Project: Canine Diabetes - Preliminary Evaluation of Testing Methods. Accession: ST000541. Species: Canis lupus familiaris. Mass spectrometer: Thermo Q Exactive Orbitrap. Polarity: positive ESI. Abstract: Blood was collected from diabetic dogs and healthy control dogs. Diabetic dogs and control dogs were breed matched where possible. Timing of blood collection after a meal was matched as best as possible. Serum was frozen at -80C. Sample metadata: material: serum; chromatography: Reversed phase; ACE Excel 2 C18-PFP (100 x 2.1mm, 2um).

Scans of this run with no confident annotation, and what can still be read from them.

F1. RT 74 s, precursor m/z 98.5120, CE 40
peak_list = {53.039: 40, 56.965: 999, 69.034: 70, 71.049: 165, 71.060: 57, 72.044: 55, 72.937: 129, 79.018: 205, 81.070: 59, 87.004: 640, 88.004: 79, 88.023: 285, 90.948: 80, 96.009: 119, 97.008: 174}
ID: No confident formula. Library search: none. The spectrum may be mixed.

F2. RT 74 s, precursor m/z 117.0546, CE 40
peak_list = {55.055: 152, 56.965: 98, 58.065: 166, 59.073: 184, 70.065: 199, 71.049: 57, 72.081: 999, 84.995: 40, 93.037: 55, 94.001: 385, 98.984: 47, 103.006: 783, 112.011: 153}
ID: No confident formula. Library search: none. The spectrum may be mixed.

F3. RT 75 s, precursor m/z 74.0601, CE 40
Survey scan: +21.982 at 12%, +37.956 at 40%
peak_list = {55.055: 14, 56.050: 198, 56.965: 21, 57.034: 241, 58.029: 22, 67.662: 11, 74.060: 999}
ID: Likely formula C3H7NO ([M+H]+, ion C3H8NO+).
Possible structures for C3H7NO [M+H]+ (probability): Aminoacetone, CC(=O)CN 43%; Propanamide, CCC(N)=O 4%; 3-Aminopropanal, NCCC=O 3%; other 50%
Peak formulas, by exact mass: 56.050 C3H6N+ (H2O lost); 57.034 C3H5O+ (NH3 lost); 58.029 C2H4NO+ (CH4 lost); 74.060 C3H8NO+ precursor

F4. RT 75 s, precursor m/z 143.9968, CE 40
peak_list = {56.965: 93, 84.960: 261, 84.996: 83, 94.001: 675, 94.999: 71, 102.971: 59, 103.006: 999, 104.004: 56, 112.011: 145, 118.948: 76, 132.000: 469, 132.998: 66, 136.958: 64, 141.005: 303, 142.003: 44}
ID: Reads as inorganic or metal-containing ion. This scan alone may not settle the call. The spectrum may be mixed.

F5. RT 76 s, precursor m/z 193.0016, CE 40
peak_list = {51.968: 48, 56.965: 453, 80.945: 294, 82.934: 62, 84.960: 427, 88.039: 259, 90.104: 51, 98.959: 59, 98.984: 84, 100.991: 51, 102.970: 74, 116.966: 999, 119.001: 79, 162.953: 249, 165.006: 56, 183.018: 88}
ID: Reads as inorganic or metal-containing ion. The spectrum may be mixed.

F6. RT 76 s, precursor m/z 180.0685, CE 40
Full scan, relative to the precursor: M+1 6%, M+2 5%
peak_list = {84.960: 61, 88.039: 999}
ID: [M+H]+ of C6H13NO3S; best candidate, uncertain: S-Propylcysteine sulphoxide, CCC[S+]([O-])CC(N)C(=O)O. Likely class: Carboxylic acids and derivatives.
Possible structures for C6H13NO3S [M+H]+ (probability): S-Propylcysteine sulphoxide, CCC[S+]([O-])CC(N)C(=O)O 58%; other 42%
Peak formulas, by exact mass: 88.039 C3H6NO2+ (C3H8OS lost)

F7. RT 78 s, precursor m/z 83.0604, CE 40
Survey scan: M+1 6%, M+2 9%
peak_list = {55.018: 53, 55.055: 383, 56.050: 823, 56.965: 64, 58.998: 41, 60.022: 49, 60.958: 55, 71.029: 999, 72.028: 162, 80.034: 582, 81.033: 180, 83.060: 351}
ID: Likely formula C4H6N2 ([M+H]+, ion C4H7N2+).

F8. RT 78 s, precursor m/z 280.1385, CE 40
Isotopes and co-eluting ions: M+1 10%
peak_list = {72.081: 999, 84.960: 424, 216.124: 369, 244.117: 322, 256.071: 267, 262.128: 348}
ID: Likely formula C11H21NO7 ([M+H]+, ion C11H22NO7+).

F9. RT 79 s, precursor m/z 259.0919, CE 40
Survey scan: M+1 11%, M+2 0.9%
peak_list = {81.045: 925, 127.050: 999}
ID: [M+H]+ of C10H14N2O6; a weak lead is Imidazoleacetic acid riboside, O=C(O)Cc1cn(C2OC(CO)C(O)C2O)cn1 or something close to it.
Possible structures for C10H14N2O6 [M+H]+ (probability): Imidazoleacetic acid riboside, O=C(O)Cc1cn(C2OC(CO)C(O)C2O)cn1 41%; other 59%
Peak formulas, by exact mass: 81.045 C4H5N2+ (C6H10O6 lost); 127.050 C5H7N2O2+ (C5H8O4 lost)

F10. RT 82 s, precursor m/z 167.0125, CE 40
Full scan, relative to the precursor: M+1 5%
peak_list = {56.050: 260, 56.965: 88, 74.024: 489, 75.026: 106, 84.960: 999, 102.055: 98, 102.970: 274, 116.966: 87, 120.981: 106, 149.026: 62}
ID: Probably not a sample metabolite as such: calcium adduct ion, CaC5H7N2O2+. This scan alone may not settle the call.

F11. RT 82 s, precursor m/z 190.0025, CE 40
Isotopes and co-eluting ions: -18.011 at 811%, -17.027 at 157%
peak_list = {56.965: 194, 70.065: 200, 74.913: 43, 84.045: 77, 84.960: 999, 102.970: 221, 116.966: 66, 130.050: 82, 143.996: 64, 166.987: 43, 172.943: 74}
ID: Reads as inorganic or metal-containing ion.

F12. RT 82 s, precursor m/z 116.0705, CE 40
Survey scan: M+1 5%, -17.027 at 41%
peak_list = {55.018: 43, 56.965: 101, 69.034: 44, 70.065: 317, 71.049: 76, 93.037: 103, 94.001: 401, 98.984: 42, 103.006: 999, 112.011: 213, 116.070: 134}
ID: Best ion formula, uncertain: C5H10NO2+. Much of the strong signal is not assigned to this ion.

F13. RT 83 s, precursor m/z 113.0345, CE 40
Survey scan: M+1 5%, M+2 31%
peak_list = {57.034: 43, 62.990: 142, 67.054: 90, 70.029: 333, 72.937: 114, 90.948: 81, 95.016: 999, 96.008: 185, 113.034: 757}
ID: The ion is C4H5N2O2+.

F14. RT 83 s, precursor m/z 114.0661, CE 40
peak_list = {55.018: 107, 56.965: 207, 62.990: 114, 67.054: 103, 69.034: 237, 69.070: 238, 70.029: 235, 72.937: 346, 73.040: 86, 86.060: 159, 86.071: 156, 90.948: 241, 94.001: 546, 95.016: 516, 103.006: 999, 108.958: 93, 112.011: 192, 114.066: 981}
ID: Best ion formula, uncertain: C4H8N3O+. This scan alone may not settle the call. Much of the strong signal is not assigned to this ion. The spectrum may be mixed.

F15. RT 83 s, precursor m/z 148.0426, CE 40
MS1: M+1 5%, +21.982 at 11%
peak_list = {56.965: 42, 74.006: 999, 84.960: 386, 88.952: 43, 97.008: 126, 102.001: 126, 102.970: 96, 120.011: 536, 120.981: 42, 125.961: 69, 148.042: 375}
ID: [M+H-H2O]+ of C5H11NO3S; best candidate, uncertain: Methionine sulfoxide, C[S+]([O-])CCC(N)C(=O)O. Another ion of the same compound would help confirm this.
Peak formulas, by exact mass: 74.006 C2H4NS+ (C3H6O2 lost); 102.001 C3H4NOS+ (C2H6O lost); 120.011 C3H6NO2S+ (C2H4 lost); 148.042 C5H10NO2S+ precursor

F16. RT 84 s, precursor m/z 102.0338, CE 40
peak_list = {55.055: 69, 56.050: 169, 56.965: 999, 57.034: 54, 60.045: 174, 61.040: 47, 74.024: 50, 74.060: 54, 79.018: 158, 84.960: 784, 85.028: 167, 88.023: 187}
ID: No confident formula. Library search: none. The spectrum may be mixed.

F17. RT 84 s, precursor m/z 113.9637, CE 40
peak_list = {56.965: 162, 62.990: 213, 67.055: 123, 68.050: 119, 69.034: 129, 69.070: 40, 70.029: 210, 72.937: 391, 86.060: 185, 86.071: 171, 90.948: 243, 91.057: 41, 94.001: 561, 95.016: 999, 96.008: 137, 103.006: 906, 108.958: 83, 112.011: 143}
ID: Probably not a sample metabolite as such: iron adduct ion, FeC2H4NO+. This scan alone may not settle the call. The spectrum may be mixed.

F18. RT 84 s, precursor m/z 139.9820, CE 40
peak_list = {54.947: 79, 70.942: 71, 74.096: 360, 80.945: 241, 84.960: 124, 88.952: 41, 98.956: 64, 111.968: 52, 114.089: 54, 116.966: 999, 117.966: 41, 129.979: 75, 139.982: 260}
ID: Reads as inorganic or metal-containing ion. The spectrum may be mixed.

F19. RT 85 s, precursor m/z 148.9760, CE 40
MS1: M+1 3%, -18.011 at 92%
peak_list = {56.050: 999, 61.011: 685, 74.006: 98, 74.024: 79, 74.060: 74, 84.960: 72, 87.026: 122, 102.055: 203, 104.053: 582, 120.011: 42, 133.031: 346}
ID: Reads as inorganic or metal-containing ion. This scan alone may not settle the call.

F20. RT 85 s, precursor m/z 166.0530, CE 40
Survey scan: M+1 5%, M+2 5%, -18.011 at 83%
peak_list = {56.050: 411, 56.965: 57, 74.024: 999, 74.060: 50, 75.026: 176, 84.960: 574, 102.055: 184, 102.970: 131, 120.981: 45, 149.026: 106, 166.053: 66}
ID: Likely Methionine sulfoxide, C[S+]([O-])CCC(N)C(=O)O (C5H11NO3S, [M+H]+).
Possible structures for C5H11NO3S [M+H]+ (probability): Methionine sulfoxide, C[S+]([O-])CCC(N)C(=O)O 80%; other 20%
Peak formulas, by exact mass: 56.050 C3H6N+ (C2H6O3S lost); 74.024 C2H4NO2+ (C3H8OS lost); 74.060 C3H8NO+ (C2H4O2S lost); 102.055 C4H8NO2+ (CH4OS lost); 149.026 C5H9O3S+ (NH3 lost); 166.053 C5H12NO3S+ precursor

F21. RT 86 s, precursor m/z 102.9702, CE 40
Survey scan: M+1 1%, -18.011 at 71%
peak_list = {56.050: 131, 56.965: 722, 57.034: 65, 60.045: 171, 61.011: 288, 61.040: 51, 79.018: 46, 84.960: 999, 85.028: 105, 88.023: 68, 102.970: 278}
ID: Probably not a sample metabolite as such: calcium adduct ion, CaCH3O3+.

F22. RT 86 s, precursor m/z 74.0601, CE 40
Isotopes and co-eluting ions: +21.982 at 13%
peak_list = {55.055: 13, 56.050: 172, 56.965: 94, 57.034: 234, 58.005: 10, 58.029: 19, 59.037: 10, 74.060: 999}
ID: Likely formula C3H7NO ([M+H]+, ion C3H8NO+).
Possible structures for C3H7NO [M+H]+ (probability): Aminoacetone, CC(=O)CN 43%; Propanamide, CCC(N)=O 4%; 3-Aminopropanal, NCCC=O 3%; other 50%
Peak formulas, by exact mass: 56.050 C3H6N+ (H2O lost); 57.034 C3H5O+ (NH3 lost); 58.029 C2H4NO+ (CH4 lost); 74.060 C3H8NO+ precursor

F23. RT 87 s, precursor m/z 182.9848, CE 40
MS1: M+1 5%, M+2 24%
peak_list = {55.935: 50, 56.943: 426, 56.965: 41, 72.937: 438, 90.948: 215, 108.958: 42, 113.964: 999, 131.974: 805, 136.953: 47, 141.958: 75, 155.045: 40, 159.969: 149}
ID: Reads as inorganic or metal-containing ion.

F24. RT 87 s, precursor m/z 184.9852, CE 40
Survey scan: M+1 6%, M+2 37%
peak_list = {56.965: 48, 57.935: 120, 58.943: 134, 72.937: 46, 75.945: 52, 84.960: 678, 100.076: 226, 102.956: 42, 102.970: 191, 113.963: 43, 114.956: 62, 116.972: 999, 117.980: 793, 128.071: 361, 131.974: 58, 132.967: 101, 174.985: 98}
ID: No confident formula. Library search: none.

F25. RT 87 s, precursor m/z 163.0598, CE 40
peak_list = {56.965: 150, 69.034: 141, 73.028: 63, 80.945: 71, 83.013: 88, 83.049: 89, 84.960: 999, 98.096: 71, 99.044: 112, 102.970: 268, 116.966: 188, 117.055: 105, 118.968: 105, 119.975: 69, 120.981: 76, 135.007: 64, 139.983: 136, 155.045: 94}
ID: Best ion formula, uncertain: C6H11O5+. Much of the strong signal is not assigned to this ion. The spectrum may be mixed.
